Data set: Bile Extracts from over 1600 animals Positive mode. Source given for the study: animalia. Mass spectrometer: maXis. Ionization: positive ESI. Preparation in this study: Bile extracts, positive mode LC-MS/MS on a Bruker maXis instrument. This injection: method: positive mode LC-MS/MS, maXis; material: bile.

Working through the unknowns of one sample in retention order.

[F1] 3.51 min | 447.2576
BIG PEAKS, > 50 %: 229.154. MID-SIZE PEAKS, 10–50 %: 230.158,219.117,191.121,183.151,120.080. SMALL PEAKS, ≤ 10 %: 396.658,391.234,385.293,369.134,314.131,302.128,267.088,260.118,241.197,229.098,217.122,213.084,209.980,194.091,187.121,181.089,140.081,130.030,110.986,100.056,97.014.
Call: Fragments: 229.154 C11H21N2O3+, 229.098 C13H13N2O2+, 219.117 C17H15+, 120.080 C8H10N+. Ion formula probably C23H35N4O5+. Estimated probability 0.56.

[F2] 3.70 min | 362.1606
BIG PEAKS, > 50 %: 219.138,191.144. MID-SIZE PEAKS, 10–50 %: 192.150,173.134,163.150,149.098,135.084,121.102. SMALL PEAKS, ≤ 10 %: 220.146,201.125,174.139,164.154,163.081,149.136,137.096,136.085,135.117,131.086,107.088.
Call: Assigned ions: 219.138 C14H19O2+, 191.144 C13H19O+, 173.134 C10H21S+, 137.096 C9H13O+, 135.084 C6H15OS+, 131.086 C10H11+. Ion formula probably C16H28NO6S+. Estimated probability 0.73.

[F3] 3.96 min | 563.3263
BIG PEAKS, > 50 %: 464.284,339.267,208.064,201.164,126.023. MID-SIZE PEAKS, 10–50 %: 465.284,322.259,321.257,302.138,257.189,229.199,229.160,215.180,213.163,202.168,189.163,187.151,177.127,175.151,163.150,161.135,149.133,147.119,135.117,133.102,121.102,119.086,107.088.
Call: Fragments with one fitting formula: 149.133 C11H17+, 135.117 C10H15+, 133.102 C10H13+.

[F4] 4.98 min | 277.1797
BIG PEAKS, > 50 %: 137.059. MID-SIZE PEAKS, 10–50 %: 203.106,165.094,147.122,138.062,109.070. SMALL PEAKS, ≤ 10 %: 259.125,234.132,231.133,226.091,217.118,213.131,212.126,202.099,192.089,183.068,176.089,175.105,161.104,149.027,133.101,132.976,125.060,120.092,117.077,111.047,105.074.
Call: Assigned ions: 203.106 C13H15O2+, 137.059 C8H9O2+. [M+H]+ of C17H24O3; a weak lead is shogaol, CCCCCC=CC(=O)CCc1ccc(O)c(OC)c1 or something close to it. Estimated probability 0.60.
Candidates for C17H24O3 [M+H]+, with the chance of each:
shogaol, CCCCCC=CC(=O)CCc1ccc(O)c(OC)c1, p=0.10
1-(3-hydroxy-4-methoxyphenyl)dec-3-en-5-one, CCCCCC(=O)C=CCCc1ccc(OC)c(O)c1, p=0.06
other, p=0.84

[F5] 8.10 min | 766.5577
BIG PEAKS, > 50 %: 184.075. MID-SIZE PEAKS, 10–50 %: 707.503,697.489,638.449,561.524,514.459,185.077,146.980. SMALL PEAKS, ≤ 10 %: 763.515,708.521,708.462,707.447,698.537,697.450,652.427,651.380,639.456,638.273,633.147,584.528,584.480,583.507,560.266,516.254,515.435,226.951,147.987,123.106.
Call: Fragment formulas: 708.521 C37H75NO9P+, 639.456 C33H68O9P+, 561.524 C37H69O3+, 147.987 C3H2NO6+. Ion formula probably C40H81NO10P+. Likely class: Glycerophospholipids. Estimated probability 0.56.

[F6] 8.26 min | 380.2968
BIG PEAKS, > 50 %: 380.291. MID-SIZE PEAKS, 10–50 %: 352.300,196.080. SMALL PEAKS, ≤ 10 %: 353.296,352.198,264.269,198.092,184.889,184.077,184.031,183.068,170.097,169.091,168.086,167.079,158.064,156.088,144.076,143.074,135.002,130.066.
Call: Mass differences fit CO to 352.300. Fragments with one fitting formula: 144.076 C5H10N3O2+.
